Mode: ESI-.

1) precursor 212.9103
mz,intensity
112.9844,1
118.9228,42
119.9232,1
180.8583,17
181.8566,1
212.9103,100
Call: Likely inorganic or metal-containing ion. Retention 37.1 min. Energy setting: 21.5.

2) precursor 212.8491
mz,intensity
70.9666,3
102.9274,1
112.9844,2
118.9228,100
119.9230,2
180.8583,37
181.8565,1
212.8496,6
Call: Likely inorganic or metal-containing ion. The spectrum may be mixed. Retention 37.1 min. Energy setting: 21.5.

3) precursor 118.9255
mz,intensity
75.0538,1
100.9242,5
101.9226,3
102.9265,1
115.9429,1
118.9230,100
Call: Likely inorganic or metal-containing ion. Retention 37.0 min. Energy setting: 21.5.

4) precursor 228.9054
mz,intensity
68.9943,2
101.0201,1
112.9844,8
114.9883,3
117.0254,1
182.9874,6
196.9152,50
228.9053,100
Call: Likely inorganic or metal-containing ion. Retention 37.1 min. Energy setting: 21.5.

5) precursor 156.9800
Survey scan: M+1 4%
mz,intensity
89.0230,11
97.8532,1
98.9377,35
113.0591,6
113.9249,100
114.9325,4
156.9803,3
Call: Likely inorganic or metal-containing ion. Retention 37.1 min. Energy setting: 21.5.

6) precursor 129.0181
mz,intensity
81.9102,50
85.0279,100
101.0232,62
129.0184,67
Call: Likely inorganic or metal-containing ion. This scan alone may not settle the call. The spectrum may be mixed. Retention 37.1 min. Energy setting: 21.5.

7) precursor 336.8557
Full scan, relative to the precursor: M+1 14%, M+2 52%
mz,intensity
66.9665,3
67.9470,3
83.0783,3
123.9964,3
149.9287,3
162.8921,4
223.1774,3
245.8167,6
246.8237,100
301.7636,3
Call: Likely inorganic or metal-containing ion. Retention 37.1 min. Energy setting: 21.5.

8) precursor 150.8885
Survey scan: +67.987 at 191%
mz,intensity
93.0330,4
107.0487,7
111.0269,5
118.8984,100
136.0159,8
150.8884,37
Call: Likely inorganic or metal-containing ion. This scan alone may not settle the call. Retention 37.1 min. Energy setting: 21.5.

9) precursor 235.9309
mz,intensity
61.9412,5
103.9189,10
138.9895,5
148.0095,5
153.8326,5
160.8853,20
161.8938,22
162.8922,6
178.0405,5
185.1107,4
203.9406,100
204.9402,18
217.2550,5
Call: Likely inorganic or metal-containing ion. Retention 37.0 min. Energy setting: 21.5.

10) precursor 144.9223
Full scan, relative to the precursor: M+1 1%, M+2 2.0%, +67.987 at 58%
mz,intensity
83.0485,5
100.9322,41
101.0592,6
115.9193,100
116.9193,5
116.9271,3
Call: Likely inorganic or metal-containing ion. Retention 37.1 min. Energy setting: 21.5.

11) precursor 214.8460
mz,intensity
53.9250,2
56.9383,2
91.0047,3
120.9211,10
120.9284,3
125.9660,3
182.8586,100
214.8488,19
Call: Likely inorganic or metal-containing ion. This scan alone may not settle the call. The spectrum may be mixed. Retention 37.0 min. Energy setting: 21.5.

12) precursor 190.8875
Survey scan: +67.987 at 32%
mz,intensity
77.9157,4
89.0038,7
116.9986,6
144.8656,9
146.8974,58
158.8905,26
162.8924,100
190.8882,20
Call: Likely inorganic or metal-containing ion. Retention 37.0 min. Energy setting: 21.5.

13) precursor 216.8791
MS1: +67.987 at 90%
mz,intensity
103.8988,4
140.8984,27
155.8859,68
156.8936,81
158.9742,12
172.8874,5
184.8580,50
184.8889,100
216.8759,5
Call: Likely inorganic or metal-containing ion. Retention 37.1 min. Energy setting: 21.5.

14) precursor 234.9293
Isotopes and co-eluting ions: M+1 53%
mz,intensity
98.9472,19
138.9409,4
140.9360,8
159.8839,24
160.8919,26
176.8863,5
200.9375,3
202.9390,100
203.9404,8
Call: Likely inorganic or metal-containing ion. Retention 37.1 min. Energy setting: 21.5.

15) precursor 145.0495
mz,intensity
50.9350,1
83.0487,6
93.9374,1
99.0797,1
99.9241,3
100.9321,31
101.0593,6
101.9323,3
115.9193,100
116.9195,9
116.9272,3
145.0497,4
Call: Likely inorganic or metal-containing ion. The spectrum may be mixed. Retention 37.1 min. Energy setting: 21.5.

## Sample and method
Sample origin: Solanum lycopersicum
MS platform: Thermo Q Exactive Plus Orbitrap
Preparation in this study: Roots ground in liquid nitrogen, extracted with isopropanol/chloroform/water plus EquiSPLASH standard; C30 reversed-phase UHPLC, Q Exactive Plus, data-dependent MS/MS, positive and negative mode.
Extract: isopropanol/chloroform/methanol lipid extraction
Strain: Moneymaker
Material: roots
Method: C30 reversed phase, negative mode
Treatment: hypoxia (48 h waterlogging)
Project: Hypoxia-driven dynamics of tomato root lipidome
